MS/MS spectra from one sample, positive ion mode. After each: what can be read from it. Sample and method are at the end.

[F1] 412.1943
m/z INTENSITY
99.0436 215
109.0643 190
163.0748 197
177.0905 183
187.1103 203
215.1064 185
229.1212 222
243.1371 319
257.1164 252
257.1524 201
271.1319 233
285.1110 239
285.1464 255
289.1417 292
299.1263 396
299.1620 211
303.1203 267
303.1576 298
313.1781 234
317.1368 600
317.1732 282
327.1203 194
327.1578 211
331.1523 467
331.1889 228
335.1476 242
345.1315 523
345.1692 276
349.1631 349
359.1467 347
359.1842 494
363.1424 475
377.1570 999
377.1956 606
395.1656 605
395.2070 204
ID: By mass alone: 109.0643 C7H9O+, 99.0436 C5H7O2+. No formula scored well. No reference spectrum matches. RT 397 s.

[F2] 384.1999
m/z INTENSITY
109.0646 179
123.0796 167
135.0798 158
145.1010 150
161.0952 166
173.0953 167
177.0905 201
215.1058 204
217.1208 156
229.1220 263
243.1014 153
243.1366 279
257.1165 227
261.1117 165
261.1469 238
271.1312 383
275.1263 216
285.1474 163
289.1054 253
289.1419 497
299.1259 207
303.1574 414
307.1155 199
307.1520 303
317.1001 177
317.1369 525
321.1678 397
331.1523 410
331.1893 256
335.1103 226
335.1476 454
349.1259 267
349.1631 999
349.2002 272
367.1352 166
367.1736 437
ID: By mass alone: 145.1010 C11H13+, 135.0798 C9H11O+, 123.0796 C8H11O+, 109.0646 C7H9O+. No formula scored well. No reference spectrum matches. RT 398 s.

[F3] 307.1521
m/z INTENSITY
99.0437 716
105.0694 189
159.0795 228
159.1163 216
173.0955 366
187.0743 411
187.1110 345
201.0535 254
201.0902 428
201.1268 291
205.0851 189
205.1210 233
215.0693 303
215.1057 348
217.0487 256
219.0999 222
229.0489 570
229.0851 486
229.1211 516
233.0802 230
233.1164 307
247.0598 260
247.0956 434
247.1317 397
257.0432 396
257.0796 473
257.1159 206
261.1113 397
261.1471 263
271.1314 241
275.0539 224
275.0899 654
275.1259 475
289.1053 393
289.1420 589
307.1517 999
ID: By mass alone: 159.1163 C12H15+, 105.0694 C8H9+, 99.0437 C5H7O2+. No formula scored well. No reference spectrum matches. RT 400 s.

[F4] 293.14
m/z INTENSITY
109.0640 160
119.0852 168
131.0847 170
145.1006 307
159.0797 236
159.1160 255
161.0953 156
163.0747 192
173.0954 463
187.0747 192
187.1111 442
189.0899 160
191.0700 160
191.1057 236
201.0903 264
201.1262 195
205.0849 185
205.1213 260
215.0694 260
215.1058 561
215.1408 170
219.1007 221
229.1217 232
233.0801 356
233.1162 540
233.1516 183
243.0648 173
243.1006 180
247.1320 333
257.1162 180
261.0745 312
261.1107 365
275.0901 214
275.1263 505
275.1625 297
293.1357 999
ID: Likely calcium adduct ion: CaC13H23N3O2+. (p = 0.55). RT 403 s.

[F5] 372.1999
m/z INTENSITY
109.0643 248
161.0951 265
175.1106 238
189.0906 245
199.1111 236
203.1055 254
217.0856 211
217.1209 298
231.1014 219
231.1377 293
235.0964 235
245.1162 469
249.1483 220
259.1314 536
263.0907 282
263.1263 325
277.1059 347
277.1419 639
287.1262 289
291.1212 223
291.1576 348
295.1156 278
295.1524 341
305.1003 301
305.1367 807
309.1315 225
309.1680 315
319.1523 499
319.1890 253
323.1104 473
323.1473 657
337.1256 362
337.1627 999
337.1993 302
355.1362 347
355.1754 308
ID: By mass alone: 109.0643 C7H9O+. No formula scored well. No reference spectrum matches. RT 404 s.

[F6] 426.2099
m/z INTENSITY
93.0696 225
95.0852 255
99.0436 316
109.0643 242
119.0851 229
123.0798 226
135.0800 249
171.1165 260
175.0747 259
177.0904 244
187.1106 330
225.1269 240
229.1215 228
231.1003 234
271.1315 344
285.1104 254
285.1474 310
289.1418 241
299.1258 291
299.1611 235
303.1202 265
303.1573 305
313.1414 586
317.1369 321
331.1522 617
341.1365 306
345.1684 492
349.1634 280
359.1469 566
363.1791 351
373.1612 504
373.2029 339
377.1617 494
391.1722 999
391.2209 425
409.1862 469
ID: By mass alone: 171.1165 C13H15+, 135.0800 C9H11O+, 123.0798 C8H11O+, 119.0851 C9H11+, 109.0643 C7H9O+, 99.0436 C5H7O2+, 95.0852 C7H11+, 93.0696 C7H9+. No formula scored well. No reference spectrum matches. RT 405 s.

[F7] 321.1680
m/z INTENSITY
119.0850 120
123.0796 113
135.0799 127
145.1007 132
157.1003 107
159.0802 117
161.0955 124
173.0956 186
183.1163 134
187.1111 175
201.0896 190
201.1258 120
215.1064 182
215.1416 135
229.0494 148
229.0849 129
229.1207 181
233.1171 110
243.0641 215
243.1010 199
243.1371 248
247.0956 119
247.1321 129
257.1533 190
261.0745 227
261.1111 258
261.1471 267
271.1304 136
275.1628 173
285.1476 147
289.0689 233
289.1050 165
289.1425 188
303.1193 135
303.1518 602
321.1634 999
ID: By mass alone: 157.1003 C12H13+, 145.1007 C11H13+, 135.0799 C9H11O+, 123.0796 C8H11O+, 119.0850 C9H11+. No formula scored well. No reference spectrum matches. RT 405 s.

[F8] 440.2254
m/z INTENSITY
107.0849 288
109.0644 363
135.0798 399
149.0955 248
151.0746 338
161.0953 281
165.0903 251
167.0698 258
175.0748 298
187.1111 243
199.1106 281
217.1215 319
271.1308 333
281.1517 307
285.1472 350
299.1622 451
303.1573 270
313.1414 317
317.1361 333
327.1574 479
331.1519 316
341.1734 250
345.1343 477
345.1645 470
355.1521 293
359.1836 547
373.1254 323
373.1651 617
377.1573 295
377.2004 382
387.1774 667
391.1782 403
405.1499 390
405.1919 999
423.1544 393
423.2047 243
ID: By mass alone: 167.0698 C9H11O3+, 149.0955 C10H13O+, 135.0798 C9H11O+, 109.0644 C7H9O+, 107.0849 C8H11+. No formula scored well. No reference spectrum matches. RT 407 s.

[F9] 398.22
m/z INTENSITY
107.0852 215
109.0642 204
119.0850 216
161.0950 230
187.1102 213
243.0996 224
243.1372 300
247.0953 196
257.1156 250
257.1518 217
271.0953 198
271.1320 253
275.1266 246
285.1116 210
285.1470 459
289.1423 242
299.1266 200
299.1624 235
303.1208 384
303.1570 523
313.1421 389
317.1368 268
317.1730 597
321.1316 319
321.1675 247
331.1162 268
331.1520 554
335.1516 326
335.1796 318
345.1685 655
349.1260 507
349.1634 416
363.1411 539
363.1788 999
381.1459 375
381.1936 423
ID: By mass alone: 119.0850 C9H11+, 109.0642 C7H9O+, 107.0852 C8H11+. No formula scored well. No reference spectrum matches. RT 408 s.

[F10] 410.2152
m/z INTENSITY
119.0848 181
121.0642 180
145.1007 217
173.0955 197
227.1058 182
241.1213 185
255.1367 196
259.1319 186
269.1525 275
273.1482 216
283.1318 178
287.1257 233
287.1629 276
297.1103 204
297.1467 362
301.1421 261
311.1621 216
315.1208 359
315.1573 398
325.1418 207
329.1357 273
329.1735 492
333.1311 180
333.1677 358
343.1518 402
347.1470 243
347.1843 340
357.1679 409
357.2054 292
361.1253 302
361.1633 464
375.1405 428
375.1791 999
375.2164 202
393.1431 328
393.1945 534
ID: By mass alone: 145.1007 C11H13+, 121.0642 C8H9O+, 119.0848 C9H11+. No formula scored well. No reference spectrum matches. RT 409 s.

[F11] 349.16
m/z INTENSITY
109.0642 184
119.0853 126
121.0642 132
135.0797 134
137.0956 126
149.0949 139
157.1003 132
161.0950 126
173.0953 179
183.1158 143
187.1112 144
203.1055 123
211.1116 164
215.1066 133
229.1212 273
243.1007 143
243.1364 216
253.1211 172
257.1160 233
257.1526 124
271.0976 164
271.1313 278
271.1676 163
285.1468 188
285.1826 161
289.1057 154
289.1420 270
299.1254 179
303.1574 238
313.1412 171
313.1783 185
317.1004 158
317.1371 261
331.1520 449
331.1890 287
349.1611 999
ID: Likely calcium adduct ion: CaC14H31NO4S+. (p = 0.60). RT 410 s.

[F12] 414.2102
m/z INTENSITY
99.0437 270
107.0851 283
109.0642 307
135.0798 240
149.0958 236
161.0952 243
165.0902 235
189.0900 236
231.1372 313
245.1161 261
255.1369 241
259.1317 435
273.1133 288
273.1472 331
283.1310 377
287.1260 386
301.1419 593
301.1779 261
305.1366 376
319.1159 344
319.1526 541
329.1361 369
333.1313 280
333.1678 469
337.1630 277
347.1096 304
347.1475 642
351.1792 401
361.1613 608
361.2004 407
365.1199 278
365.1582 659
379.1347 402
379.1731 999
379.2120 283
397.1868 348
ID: By mass alone: 149.0958 C10H13O+, 135.0798 C9H11O+, 109.0642 C7H9O+, 107.0851 C8H11+, 99.0437 C5H7O2+. No formula scored well. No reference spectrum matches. RT 410 s.

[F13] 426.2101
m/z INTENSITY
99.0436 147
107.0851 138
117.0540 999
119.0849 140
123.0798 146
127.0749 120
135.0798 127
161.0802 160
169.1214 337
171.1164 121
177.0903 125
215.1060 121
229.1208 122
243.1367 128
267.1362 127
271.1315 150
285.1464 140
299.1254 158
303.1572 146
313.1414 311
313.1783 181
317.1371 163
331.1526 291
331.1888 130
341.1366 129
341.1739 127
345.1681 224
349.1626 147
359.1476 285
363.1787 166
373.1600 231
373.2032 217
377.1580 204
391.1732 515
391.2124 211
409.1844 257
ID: By mass alone: 171.1164 C13H15+, 169.1214 C10H17O2+, 161.0802 C7H13O4+, 135.0798 C9H11O+, 127.0749 C7H11O2+, 123.0798 C8H11O+, 119.0849 C9H11+, 117.0540 C5H9O3+, 107.0851 C8H11+, 99.0436 C5H7O2+. No formula scored well. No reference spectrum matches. RT 412 s.

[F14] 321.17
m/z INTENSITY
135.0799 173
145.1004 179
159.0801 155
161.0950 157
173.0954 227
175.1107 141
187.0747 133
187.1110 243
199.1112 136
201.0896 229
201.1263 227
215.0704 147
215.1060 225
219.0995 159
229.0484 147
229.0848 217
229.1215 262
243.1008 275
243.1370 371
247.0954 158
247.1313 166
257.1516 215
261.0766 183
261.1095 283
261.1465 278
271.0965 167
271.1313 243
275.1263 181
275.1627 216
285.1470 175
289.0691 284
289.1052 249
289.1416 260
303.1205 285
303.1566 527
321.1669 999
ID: By mass alone: 145.1004 C11H13+, 135.0799 C9H11O+. No formula scored well. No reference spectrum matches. RT 412 s.

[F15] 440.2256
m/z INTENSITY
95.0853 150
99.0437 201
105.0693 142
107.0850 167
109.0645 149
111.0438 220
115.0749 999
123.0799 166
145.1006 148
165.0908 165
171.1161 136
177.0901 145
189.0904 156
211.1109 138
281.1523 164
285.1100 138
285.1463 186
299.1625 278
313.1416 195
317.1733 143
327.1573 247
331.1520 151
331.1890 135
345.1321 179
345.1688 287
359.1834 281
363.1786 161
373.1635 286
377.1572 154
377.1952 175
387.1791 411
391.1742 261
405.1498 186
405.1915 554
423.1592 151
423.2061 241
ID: By mass alone: 171.1161 C13H15+, 165.0908 C10H13O2+, 145.1006 C11H13+, 123.0799 C8H11O+, 115.0749 C6H11O2+, 111.0438 C6H7O2+, 109.0645 C7H9O+, 107.0850 C8H11+, 105.0693 C8H9+, 99.0437 C5H7O2+, 95.0853 C7H11+. No formula scored well. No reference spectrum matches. RT 413 s.

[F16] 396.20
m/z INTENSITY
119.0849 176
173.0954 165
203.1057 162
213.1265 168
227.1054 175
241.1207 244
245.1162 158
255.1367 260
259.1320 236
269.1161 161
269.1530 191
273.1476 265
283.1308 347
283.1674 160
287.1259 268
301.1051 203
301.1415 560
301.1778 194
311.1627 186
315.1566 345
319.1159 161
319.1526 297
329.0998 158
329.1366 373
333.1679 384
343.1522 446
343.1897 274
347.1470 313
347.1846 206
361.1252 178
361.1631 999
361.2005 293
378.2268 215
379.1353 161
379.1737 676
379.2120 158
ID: By mass alone: 119.0849 C9H11+. No formula scored well. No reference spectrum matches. RT 413 s.

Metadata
Source given for the study: environmental samples
MS platform: Q Exactive
Extract: solid phase extraction (PPL), methanol
Method: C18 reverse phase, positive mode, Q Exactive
Material: soil dissolved organic matter
Data set: Soil DOM
